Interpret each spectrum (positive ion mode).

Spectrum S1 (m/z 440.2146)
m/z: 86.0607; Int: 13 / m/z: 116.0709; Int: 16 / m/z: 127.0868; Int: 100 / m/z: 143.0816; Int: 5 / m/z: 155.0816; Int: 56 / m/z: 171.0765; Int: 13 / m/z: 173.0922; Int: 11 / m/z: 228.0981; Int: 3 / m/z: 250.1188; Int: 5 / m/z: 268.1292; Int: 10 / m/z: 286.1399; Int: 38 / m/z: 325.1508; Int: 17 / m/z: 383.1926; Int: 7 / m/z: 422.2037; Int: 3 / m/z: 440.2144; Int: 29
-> Likely NCC(=O)N1CCCC1C(=O)N1CC(O)CC1C(=O)NCC(=O)N1CCCC1C(=O)O or a close isomer (C19H29N5O7, [M+H]+). Estimated probability 0.72. RT 0.9 min.
Fragment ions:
- 86.0607: C4H8NO+
- 116.0709: C5H10NO2+
- 127.0868: C6H11N2O+
- 143.0816: C6H11N2O2+
- 155.0816: C7H11N2O2+
- 171.0765: C7H11N2O3+
- 173.0922: C7H13N2O3+
- 250.1188: C12H16N3O3+ (loss of C7H14N2O4)
- 268.1292: C12H18N3O4+ (loss of C7H12N2O3)
- 286.1399: C12H20N3O5+ (loss of C7H10N2O2)
- 325.1508: C14H21N4O5+ (loss of C5H9NO2)
- 383.1926: C17H27N4O6+ (loss of C2H3NO)
- 440.2144: C19H30N5O7+ precursor
Structure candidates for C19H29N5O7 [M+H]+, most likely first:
- NCC(=O)N1CCCC1C(=O)N1CC(O)CC1C(=O)NCC(=O)N1CCCC1C(=O)O 0.72
- other 0.28

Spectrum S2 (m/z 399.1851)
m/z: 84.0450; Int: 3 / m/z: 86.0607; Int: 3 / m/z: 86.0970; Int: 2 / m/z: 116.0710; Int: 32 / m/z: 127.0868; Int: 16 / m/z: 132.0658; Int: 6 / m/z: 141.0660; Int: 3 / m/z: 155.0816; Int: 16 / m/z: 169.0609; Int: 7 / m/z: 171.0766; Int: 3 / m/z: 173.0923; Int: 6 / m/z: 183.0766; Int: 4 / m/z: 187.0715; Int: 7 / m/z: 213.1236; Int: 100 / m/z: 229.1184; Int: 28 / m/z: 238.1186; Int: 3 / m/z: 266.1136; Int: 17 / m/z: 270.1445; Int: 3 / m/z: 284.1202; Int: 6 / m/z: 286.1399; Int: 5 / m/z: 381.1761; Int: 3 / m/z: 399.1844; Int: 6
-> Tentative composition C12H27N6O9+. May be an in-source fragment. Estimated probability 0.58. RT 0.9 min.
Fragment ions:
- 116.0710: C5H10NO2+
- 127.0868: C6H11N2O+
- 132.0658: C5H10NO3+
- 155.0816: C7H11N2O2+
- 169.0609: C7H9N2O3+
- 173.0923: C7H13N2O3+
- 187.0715: C7H11N2O4+
- 213.1236: C10H17N2O3+ (loss of C2H10N4O6)
- 229.1184: C10H17N2O4+ (loss of C2H10N4O5)
- 266.1136: C10H14N6O3+•
- 284.1202: C7H18N5O7+ (loss of C5H9NO2)
- 399.1844: C12H27N6O9+ precursor

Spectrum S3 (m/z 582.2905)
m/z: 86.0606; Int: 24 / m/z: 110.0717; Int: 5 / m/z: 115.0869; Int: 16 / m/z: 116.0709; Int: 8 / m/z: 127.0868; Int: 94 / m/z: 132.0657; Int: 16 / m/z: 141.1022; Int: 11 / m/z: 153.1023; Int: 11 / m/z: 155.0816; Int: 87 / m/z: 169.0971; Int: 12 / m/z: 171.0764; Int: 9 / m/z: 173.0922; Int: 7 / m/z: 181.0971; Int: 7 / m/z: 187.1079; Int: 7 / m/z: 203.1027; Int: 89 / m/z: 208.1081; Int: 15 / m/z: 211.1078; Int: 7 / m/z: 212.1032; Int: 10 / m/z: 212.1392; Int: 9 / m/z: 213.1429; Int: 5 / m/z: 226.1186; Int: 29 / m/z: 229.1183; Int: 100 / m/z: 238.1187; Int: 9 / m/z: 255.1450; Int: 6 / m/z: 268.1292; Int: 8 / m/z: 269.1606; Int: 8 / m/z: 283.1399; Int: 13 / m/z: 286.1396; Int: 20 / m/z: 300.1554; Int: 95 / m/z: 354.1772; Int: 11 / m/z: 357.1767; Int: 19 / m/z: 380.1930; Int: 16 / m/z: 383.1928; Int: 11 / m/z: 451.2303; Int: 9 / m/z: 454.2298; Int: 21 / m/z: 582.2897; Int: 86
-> Likely formula C25H39N7O9 ([M+H]+, ion C25H40N7O9+). Likely class: Polypeptides. A better scan would help confirm this. Estimated probability 0.89. RT 1.0 min.
Fragment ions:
- 86.0606: C4H8NO+
- 110.0717: C5H8N3+
- 115.0869: C5H11N2O+
- 116.0709: C5H10NO2+
- 127.0868: C6H11N2O+
- 132.0657: C5H10NO3+
- 141.1022: C7H13N2O+
- 153.1023: C8H13N2O+
- 155.0816: C7H11N2O2+
- 169.0971: C8H13N2O2+
- 171.0764: C7H11N2O3+
- 173.0922: C7H13N2O3+
- 181.0971: C9H13N2O2+
- 187.1079: C8H15N2O3+
- 203.1027: C8H15N2O4+
- 208.1081: C10H14N3O2+
- 211.1078: C10H15N2O3+
- 212.1032: C9H14N3O3+
- 212.1392: C10H18N3O2+
- 226.1186: C10H16N3O3+
- 229.1183: C10H17N2O4+
- 238.1187: C11H16N3O3+
- 268.1292: C12H18N3O4+
- 286.1396: C12H20N3O5+
- 300.1554: C13H22N3O5+
- 357.1767: C15H25N4O6+
- 383.1928: C17H27N4O6+ (loss of C8H13N3O3)
- 451.2303: C20H31N6O6+ (loss of C5H9NO3)
- 454.2298: C20H32N5O7+ (loss of C5H8N2O2)
- 582.2897: C25H40N7O9+ precursor

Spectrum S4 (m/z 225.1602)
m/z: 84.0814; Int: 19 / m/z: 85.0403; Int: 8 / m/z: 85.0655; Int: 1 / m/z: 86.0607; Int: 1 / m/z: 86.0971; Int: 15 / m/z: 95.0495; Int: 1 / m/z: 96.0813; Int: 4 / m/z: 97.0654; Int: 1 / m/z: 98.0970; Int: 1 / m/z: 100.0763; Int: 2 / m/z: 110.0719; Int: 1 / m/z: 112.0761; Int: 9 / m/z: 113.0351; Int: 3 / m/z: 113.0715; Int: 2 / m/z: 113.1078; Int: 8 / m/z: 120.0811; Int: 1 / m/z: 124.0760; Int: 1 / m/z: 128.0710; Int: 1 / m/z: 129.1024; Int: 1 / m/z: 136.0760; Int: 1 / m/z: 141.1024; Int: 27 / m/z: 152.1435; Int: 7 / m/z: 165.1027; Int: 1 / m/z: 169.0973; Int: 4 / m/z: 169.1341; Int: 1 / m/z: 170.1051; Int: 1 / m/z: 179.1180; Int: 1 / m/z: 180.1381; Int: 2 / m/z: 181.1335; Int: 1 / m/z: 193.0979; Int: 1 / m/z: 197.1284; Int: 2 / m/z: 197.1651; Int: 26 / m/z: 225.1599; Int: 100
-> Likely formula C12H20N2O2 ([M+H]+, ion C12H21N2O2+). Estimated probability 0.78. RT 0.9 min.
Fragment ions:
- 84.0814: C5H10N+ (loss of C7H11NO2)
- 85.0403: C3H5N2O+ (loss of C9H16O)
- 86.0607: C4H8NO+ (loss of C8H13NO)
- 86.0971: C5H12N+ (loss of C7H9NO2)
- 96.0813: C6H10N+ (loss of C6H11NO2)
- 100.0763: C5H10NO+ (loss of C7H11NO)
- 112.0761: C6H10NO+ (loss of C6H11NO)
- 113.0351: C4H5N2O2+ (loss of C8H16)
- 113.0715: C5H9N2O+ (loss of C7H12O)
- 113.1078: C6H13N2+ (loss of C6H8O2)
- 120.0811: C8H10N+ (loss of C4H11NO2)
- 129.1024: C6H13N2O+ (loss of C6H8O)
- 141.1024: C7H13N2O+ (loss of C5H8O)
- 152.1435: C10H18N+ (loss of C2H3NO2)
- 169.0973: C8H13N2O2+ (loss of C4H8)
- 180.1381: C11H18NO+ (loss of CH3NO)
- 197.1284: C10H17N2O2+ (loss of C2H4)
- 197.1651: C11H21N2O+ (loss of CO)
- 225.1599: C12H21N2O2+ precursor

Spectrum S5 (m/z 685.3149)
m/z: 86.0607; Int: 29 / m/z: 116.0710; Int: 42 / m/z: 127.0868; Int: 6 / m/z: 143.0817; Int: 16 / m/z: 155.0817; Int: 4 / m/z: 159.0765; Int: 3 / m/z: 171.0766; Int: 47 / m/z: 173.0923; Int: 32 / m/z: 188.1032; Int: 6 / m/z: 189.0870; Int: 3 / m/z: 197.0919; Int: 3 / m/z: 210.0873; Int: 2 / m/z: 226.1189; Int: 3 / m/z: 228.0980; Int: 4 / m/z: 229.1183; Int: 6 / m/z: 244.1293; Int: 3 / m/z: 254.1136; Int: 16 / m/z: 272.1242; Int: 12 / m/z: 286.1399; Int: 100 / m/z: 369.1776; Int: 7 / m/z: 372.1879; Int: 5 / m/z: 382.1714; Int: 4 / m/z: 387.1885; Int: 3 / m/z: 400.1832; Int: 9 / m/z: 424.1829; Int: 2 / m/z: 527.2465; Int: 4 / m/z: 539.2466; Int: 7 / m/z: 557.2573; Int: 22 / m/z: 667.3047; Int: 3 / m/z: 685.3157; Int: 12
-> Likely formula C28H44N8O12 ([M+H]+, ion C28H45N8O12+). A better scan would help confirm this. Estimated probability 0.83. RT 0.9 min.
Fragment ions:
- 86.0607: C4H8NO+
- 116.0710: C5H10NO2+
- 127.0868: C6H11N2O+
- 143.0817: C6H11N2O2+
- 155.0817: C7H11N2O2+
- 171.0766: C7H11N2O3+
- 173.0923: C7H13N2O3+
- 188.1032: C7H14N3O3+
- 229.1183: C10H17N2O4+
- 254.1136: C11H16N3O4+
- 272.1242: C11H18N3O5+
- 286.1399: C12H20N3O5+
- 527.2465: C22H35N6O9+ (loss of C6H10N2O3)
- 539.2466: C23H35N6O9+ (loss of C5H10N2O3)
- 557.2573: C23H37N6O10+ (loss of C5H8N2O2)
- 685.3157: C28H45N8O12+ precursor

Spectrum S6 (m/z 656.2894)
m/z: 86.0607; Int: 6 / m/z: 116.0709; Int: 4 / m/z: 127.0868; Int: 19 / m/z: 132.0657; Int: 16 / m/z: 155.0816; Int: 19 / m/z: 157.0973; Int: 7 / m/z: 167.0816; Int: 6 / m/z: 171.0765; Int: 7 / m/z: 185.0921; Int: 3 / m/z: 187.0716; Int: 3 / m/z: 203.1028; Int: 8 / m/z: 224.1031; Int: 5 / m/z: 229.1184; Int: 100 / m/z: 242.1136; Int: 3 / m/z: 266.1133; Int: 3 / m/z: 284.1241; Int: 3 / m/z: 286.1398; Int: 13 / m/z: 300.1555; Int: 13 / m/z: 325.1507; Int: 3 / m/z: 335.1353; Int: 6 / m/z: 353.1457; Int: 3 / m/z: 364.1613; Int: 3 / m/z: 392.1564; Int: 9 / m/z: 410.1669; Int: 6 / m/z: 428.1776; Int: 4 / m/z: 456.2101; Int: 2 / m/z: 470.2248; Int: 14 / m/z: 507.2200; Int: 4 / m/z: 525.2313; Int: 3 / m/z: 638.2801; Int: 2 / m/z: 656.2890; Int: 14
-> Likely formula C27H41N7O12 ([M+H]+, ion C27H42N7O12+). Estimated probability 0.79. RT 1.0 min.
Fragment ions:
- 86.0607: C4H8NO+
- 127.0868: C6H11N2O+
- 132.0657: C5H10NO3+
- 155.0816: C7H11N2O2+
- 157.0973: C7H13N2O2+
- 167.0816: C8H11N2O2+
- 171.0765: C7H11N2O3+
- 203.1028: C8H15N2O4+
- 224.1031: C10H14N3O3+
- 229.1184: C10H17N2O4+
- 286.1398: C12H20N3O5+
- 300.1555: C13H22N3O5+
- 656.2890: C27H42N7O12+ precursor
Structure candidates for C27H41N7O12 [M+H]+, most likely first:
- NC(CCC(=O)O)C(=O)NCC(=O)N1CCCC1C(=O)NC(CO)C(=O)NCC(=O)N1CCCC1C(=O)N1CC(O)CC1C(=O)O (in silico) 0.11
- other 0.89

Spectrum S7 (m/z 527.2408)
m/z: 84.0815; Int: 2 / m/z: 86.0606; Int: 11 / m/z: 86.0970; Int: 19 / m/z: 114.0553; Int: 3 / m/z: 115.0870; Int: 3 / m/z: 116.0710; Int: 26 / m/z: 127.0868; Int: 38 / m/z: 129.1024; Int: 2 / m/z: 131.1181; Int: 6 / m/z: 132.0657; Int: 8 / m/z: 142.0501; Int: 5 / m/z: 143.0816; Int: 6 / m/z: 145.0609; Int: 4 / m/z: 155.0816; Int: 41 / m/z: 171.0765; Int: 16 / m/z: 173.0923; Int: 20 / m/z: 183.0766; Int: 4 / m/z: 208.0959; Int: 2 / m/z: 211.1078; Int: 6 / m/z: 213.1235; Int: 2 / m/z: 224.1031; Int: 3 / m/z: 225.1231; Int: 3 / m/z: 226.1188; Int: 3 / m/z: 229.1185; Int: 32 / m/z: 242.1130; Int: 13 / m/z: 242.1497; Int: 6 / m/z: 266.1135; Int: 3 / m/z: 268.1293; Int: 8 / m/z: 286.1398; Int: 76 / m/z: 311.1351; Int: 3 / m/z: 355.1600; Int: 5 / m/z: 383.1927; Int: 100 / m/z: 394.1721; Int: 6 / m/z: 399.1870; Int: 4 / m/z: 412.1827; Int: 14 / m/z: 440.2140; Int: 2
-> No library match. No formula scored well. Low-mass fragments fit 173.0923 C7H13N2O3+, 171.0765 C7H11N2O3+, 155.0816 C7H11N2O2+, 143.0816 C6H11N2O2+, 132.0657 C5H10NO3+, 131.1181 C6H15N2O+, 127.0868 C6H11N2O+, 116.0710 C5H10NO2+, 86.0970 C5H12N+, 86.0606 C4H8NO+. Often a marker: 86.0970 (leucine or isoleucine immonium); isomers are possible. RT 1.0 min.

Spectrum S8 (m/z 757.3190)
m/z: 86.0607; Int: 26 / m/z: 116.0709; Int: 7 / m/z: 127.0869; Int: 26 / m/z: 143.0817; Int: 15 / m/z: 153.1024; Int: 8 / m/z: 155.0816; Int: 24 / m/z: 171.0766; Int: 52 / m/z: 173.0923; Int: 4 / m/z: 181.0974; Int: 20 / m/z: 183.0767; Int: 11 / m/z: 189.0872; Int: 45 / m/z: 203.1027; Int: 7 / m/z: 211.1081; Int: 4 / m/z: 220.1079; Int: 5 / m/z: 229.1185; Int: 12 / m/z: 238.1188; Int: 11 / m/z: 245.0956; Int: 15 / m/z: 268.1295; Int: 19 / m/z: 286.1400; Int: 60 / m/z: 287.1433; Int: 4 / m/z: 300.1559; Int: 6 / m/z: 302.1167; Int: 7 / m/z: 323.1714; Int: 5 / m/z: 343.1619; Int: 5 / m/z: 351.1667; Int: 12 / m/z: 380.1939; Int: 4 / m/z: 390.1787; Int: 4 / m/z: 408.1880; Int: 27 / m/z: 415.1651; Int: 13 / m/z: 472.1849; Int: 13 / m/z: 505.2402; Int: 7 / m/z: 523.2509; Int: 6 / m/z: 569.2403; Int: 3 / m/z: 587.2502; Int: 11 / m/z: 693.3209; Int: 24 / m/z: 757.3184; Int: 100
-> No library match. No formula scored well. Low-mass fragments fit 173.0923 C7H13N2O3+, 171.0766 C7H11N2O3+, 155.0816 C7H11N2O2+, 153.1024 C8H13N2O+, 143.0817 C6H11N2O2+, 127.0869 C6H11N2O+, 116.0709 C5H10NO2+, 86.0607 C4H8NO+. RT 0.9 min.

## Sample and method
Sample origin: Alteromonas
Instrument: Q Exactive
Preparation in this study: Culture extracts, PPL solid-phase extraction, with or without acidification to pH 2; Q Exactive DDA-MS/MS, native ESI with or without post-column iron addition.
Extract: PPL SPE, acidified to pH 2
Method: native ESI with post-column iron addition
Medium: iron-supplemented medium
Genotype: wild type
Study: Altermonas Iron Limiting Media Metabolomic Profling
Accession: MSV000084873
